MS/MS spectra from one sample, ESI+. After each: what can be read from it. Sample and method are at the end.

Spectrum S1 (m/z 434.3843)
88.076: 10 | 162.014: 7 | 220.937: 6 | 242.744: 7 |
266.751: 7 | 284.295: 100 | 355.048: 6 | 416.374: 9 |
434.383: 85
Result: Likely formula C24H51NO5 ([M+H]+, ion C24H52NO5+). (p = 0.88). Elutes at 5.9 min.
Structure candidates for C24H51NO5 [M+H]+, most likely first: CCCCCCCCCCCCCCN(CCO)CCOCCOCCOCCO: 30%; CCCCCCCCCCCCCCN(CCOCCO)CCOCCOCCO (in silico): 8%; something else: 62%
Assigned peaks: 434.383: C24H52NO5+ (precursor); 416.374: C24H50NO4+; 284.295: C18H38NO+; 88.076: C4H10NO+

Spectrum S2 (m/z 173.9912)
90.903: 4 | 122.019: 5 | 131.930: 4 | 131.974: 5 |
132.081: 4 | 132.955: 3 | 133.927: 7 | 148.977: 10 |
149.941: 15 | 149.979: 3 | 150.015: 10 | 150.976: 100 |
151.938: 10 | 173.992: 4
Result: Reads as inorganic or metal-containing ion. (p = 0.80). Elutes at 3.9 min.

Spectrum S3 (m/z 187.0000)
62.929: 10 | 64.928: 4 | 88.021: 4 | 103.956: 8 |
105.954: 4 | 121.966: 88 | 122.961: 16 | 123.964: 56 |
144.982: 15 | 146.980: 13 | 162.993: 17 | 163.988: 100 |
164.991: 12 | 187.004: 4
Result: Reads as inorganic or metal-containing ion. (p = 0.80). Elutes at 7.3 min.

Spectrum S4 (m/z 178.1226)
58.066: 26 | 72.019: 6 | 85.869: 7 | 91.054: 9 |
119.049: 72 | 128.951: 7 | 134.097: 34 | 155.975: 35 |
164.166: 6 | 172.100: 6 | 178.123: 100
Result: Likely formula C11H16NO ([M]+, ion C11H16NO+). (p = 0.83). Elutes at 2.5 min.
Structure candidates for C11H16NO [M]+, most likely first: (2-formylphenyl)methyl-trimethylazanium, C[N+](C)(C)Cc1ccccc1C=O: 18%; trimethyl(phenacyl)azanium, C[N+](C)(C)CC(=O)c1ccccc1: 14%; (3-formylphenyl)methyl-trimethylazanium, C[N+](C)(C)Cc1cccc(C=O)c1: 12%; (4-formylphenyl)methyl-trimethylazanium, C[N+](C)(C)Cc1ccc(C=O)cc1: 10%; something else: 46%
Assigned peaks: 178.123: C11H16NO+ (precursor); 134.097: C9H12N+; 119.049: C8H7O+; 91.054: C7H7+; 58.066: C3H8N+

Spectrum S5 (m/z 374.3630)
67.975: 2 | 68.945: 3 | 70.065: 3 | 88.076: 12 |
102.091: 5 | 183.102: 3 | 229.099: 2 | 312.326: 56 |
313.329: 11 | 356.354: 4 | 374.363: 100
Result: [M+H]+ of C22H47NO3; a weak lead is 2-[hexadecyl-[2-(2-hydroxyethoxy)ethyl]amino]ethanol, CCCCCCCCCCCCCCCCN(CCO)CCOCCO or something close to it. (p = 0.60). Elutes at 6.5 min.
Structure candidates for C22H47NO3 [M+H]+, most likely first: 2-[hexadecyl-[2-(2-hydroxyethoxy)ethyl]amino]ethanol, CCCCCCCCCCCCCCCCN(CCO)CCOCCO: 60%; something else: 40%
Assigned peaks: 374.363: C22H48NO3+ (precursor); 356.354: C22H46NO2+; 312.326: C20H42NO+; 102.091: C5H12NO+; 88.076: C4H10NO+; 70.065: C4H8N+

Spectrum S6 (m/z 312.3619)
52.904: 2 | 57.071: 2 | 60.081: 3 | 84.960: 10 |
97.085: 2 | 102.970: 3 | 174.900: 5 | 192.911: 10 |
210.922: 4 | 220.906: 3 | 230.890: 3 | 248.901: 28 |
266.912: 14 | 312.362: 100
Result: Unassigned. Elutes at 6.2 min.

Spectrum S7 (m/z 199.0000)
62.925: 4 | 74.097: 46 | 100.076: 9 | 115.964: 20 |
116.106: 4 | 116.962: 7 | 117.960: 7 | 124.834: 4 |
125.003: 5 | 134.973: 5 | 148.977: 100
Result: Reads as inorganic or metal-containing ion. (p = 0.80). Elutes at 2.6 min.

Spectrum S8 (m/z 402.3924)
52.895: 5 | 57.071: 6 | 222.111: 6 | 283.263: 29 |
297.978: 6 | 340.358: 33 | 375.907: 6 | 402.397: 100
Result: Formula candidates: C24H52NO3+ (35% of fragment height). Elutes at 7.3 min.

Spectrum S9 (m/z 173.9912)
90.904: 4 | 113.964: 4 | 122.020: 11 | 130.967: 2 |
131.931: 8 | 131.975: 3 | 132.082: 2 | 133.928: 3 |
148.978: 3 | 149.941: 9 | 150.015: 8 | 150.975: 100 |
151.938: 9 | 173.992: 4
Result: Reads as inorganic or metal-containing ion. (p = 0.80). Elutes at 3.3 min.

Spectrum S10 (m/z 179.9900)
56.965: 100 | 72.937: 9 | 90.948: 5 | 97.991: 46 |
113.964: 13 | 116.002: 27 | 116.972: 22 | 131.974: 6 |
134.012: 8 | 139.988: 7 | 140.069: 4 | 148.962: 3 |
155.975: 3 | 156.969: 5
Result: Reads as inorganic or metal-containing ion. (p = 0.80). Elutes at 4.4 min.

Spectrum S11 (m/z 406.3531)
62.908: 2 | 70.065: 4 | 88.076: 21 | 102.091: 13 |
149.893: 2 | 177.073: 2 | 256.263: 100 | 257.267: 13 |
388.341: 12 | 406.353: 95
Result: Likely CCCCCCCCCCCCN(CCO)CCOCCOCCOCCO or a close isomer (C22H47NO5, [M+H]+). (p = 0.71). Elutes at 5.2 min.
Structure candidates for C22H47NO5 [M+H]+, most likely first: CCCCCCCCCCCCN(CCO)CCOCCOCCOCCO: 71%; something else: 29%
Assigned peaks: 406.353: C22H48NO5+ (precursor); 388.341: C22H46NO4+; 256.263: C16H34NO+; 102.091: C5H12NO+; 88.076: C4H10NO+

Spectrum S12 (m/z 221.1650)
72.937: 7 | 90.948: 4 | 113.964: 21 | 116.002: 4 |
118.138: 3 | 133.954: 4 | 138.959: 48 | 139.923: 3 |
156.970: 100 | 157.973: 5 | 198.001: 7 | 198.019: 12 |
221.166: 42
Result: Reads as inorganic or metal-containing ion. (p = 0.80). Elutes at 5.2 min.

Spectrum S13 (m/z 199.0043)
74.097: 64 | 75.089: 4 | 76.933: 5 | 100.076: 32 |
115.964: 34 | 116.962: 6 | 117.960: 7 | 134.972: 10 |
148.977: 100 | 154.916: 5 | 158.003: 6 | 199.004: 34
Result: Reads as inorganic or metal-containing ion. (p = 0.80). Elutes at 3.3 min.

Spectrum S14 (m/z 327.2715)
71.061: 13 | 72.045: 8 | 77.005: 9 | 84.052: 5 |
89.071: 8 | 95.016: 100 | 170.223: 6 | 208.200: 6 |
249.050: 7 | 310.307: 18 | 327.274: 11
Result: Unknown. Elutes at 7.1 min.

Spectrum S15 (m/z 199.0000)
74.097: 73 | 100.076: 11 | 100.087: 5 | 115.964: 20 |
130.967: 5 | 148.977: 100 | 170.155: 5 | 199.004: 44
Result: Reads as inorganic or metal-containing ion. (p = 0.80). Elutes at 2.2 min.

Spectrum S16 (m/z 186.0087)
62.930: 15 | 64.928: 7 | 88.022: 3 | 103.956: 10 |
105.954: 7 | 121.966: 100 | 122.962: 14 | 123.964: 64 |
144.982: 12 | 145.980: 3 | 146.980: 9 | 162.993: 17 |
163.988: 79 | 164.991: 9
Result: Reads as inorganic or metal-containing ion. (p = 0.80). Elutes at 8.1 min.

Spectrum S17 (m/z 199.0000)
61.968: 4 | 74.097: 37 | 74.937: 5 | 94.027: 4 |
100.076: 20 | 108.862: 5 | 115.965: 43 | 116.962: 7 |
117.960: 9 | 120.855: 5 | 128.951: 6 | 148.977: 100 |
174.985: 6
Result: Reads as inorganic or metal-containing ion. (p = 0.80). Elutes at 3.1 min.

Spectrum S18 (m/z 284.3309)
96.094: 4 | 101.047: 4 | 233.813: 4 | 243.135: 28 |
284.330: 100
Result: Tentative composition C19H42N+. Elutes at 6.1 min.

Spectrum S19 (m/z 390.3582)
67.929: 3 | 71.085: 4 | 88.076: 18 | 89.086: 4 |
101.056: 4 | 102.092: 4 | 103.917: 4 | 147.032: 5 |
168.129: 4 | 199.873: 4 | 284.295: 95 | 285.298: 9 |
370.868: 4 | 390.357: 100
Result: Formula candidates: C22H48NO4+ (43% of fragment height). Elutes at 5.8 min.

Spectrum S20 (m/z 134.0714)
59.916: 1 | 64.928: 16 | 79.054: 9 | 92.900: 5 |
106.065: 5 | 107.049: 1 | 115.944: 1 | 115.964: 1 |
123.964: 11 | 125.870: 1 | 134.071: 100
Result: The ion is C7H8N3+. Elutes at 3.1 min.

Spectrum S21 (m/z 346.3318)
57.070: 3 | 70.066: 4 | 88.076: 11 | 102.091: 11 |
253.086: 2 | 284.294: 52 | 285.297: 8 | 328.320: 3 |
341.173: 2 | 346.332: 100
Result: [M+H]+ of C20H43NO3; a weak lead is 2-[2-(2-hydroxyethoxy)ethyl-tetradecylamino]ethanol, CCCCCCCCCCCCCCN(CCO)CCOCCO or something close to it. (p = 0.54). Elutes at 5.8 min.
Structure candidates for C20H43NO3 [M+H]+, most likely first: 2-[2-(2-hydroxyethoxy)ethyl-tetradecylamino]ethanol, CCCCCCCCCCCCCCN(CCO)CCOCCO: 54%; something else: 46%
Assigned peaks: 346.332: C20H44NO3+ (precursor); 328.320: C20H42NO2+; 284.294: C18H38NO+; 102.091: C5H12NO+; 88.076: C4H10NO+; 70.066: C4H8N+; 57.070: C4H9+

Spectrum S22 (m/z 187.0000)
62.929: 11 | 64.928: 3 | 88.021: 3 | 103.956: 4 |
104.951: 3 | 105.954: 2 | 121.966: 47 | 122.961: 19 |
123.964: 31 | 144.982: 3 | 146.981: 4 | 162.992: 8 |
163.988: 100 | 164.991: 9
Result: Reads as inorganic or metal-containing ion. (p = 0.80). Elutes at 6.3 min.

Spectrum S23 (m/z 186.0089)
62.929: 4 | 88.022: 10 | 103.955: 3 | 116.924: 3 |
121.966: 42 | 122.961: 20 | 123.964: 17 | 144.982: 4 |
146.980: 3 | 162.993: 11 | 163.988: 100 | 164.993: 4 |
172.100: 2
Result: Reads as inorganic or metal-containing ion. (p = 0.80). Elutes at 5.2 min.

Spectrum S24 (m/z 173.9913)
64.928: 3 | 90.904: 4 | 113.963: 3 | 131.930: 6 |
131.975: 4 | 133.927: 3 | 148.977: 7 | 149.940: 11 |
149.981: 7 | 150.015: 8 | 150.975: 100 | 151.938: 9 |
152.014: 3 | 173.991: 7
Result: Reads as inorganic or metal-containing ion. (p = 0.80). Elutes at 2.9 min.

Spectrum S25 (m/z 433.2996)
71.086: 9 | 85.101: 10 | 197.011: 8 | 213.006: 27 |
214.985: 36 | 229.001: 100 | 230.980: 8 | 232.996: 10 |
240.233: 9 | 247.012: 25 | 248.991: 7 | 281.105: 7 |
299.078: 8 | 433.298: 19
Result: No confident match or formula. Elutes at 9.4 min.

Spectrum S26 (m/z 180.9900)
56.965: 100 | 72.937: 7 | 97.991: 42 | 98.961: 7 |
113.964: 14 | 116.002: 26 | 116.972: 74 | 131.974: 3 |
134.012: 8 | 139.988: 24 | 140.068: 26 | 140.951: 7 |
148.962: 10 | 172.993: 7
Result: Reads as inorganic or metal-containing ion. (p = 0.80). Elutes at 3.8 min.

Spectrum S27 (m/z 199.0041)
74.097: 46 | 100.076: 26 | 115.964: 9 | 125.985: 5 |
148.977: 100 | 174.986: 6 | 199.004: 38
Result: Reads as inorganic or metal-containing ion. (p = 0.80). Elutes at 2.0 min.

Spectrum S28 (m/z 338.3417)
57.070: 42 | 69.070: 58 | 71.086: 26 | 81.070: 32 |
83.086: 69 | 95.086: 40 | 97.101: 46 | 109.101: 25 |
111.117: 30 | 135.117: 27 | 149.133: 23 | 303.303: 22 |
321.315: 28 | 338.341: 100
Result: Likely formula C22H43NO ([M+H]+, ion C22H44NO+). (p = 0.93). Elutes at 7.7 min.
Assigned peaks: 338.341: C22H44NO+ (precursor); 321.315: C22H41O+; 303.303: C22H39+; 149.133: C11H17+; 135.117: C10H15+; 111.117: C8H15+; 109.101: C8H13+; 97.101: C7H13+; 95.086: C7H11+; 83.086: C6H11+; 81.070: C6H9+; 71.086: C5H11+; 69.070: C5H9+; 57.070: C4H9+

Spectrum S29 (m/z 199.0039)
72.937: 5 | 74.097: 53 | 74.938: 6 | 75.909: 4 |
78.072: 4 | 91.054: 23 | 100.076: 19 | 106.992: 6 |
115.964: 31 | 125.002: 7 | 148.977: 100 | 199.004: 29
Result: Reads as inorganic or metal-containing ion. (p = 0.80). Elutes at 3.0 min.

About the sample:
Instrument: Q Exactive
Run type: blank
Method: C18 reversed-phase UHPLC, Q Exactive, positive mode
Title: SEED - Rat Cecum
